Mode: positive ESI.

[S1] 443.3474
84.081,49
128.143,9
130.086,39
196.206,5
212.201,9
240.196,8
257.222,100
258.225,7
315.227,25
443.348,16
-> Ion C24H47N2O5+, likely [M+H]+ of C24H46N2O5; structure open. Class: Carboxylic acids and derivatives. A better scan would help confirm this. (p = 0.76). Retention 4.1 min.
Peak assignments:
- 443.348 precursor
- 315.227 C16H31N2O4+ (loss of C8H16O)
- 257.222 C14H29N2O2+ (loss of C10H18O3)
- 240.196 C14H26NO2+
- 212.201 C13H26NO+
- 196.206 C13H26N+
- 130.086 C6H12NO2+
- 128.143 C8H18N+
- 84.081 C5H10N+

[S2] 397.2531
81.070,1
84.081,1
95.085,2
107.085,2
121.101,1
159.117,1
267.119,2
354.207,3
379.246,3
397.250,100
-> Small ions: 159.117 C12H15+, 121.101 C9H13+, 107.085 C8H11+, 95.085 C7H11+, 84.081 C5H10N+, 81.070 C6H9+. Commonly read as 84.081 (lysine or pipecolate immonium), though other structures fit. Retention 4.0 min.

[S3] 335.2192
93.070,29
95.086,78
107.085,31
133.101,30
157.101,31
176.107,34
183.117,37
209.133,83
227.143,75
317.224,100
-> Small ions: 133.101 C10H13+, 107.085 C8H11+, 95.086 C7H11+, 93.070 C7H9+. Retention 4.1 min.

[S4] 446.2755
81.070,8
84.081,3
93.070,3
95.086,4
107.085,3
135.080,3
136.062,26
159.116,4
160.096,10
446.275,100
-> Tentative composition C23H36N5O4+. Another ion of the same compound would help confirm this. (p = 0.55). Retention 4.1 min.
Peak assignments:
- 446.275 precursor
- 160.096 C7H14NO3+
- 159.116 C12H15+
- 136.062 C5H6N5+
- 135.080 C9H11O+
- 107.085 C8H11+
- 95.086 C7H11+
- 93.070 C7H9+
- 84.081 C5H10N+
- 81.070 C6H9+

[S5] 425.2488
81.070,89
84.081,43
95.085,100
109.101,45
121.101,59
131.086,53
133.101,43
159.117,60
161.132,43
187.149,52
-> Small ions: 161.132 C12H17+, 159.117 C12H15+, 133.101 C10H13+, 131.086 C10H11+, 121.101 C9H13+, 109.101 C8H13+, 95.085 C7H11+, 84.081 C5H10N+, 81.070 C6H9+. Commonly read as 84.081 (lysine or pipecolate immonium), though other structures fit. Candidate ion formulas, none certain: C18H37N2O9+ 0.31. Retention 4.1 min.

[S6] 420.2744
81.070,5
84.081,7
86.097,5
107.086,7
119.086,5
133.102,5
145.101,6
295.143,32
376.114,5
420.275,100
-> Tentative composition C24H38NO5+. (p = 0.75). Retention 4.0 min.
Peak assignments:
- 420.275 precursor
- 295.143 C15H21NO5+•
- 145.101 C11H13+
- 133.102 C10H13+
- 119.086 C9H11+
- 107.086 C8H11+
- 86.097 C5H12N+
- 84.081 C5H10N+
- 81.070 C6H9+

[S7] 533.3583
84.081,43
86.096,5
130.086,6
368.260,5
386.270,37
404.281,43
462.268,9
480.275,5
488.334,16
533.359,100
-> Tentative composition C30H49N2O6+. (p = 0.72). Retention 4.0 min.
Peak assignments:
- 533.359 precursor
- 404.281 C24H38NO4+ (loss of C6H11NO2)
- 386.270 C24H36NO3+ (loss of C6H13NO3)
- 130.086 C6H12NO2+
- 86.096 C5H12N+
- 84.081 C5H10N+

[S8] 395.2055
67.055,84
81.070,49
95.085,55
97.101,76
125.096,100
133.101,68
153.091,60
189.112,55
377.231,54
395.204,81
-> Small ions: 133.101 C10H13+, 125.096 C8H13O+, 97.101 C7H13+, 95.085 C7H11+, 81.070 C6H9+, 67.055 C5H7+. Retention 4.1 min.

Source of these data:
Organism: Mus musculus
Acquired on: Q Exactive
Sample metadata: extract: methanol-water (1:1); material: stool; method: C18 reverse phase, positive mode, Q Exactive; sleep: sleep deprivation; time: post stress; strain: C57BL/6N; latitude and longitude as deposited: 42.06 N, 87.67 W; treatment: MV
Dataset: ONR Primary - Stool
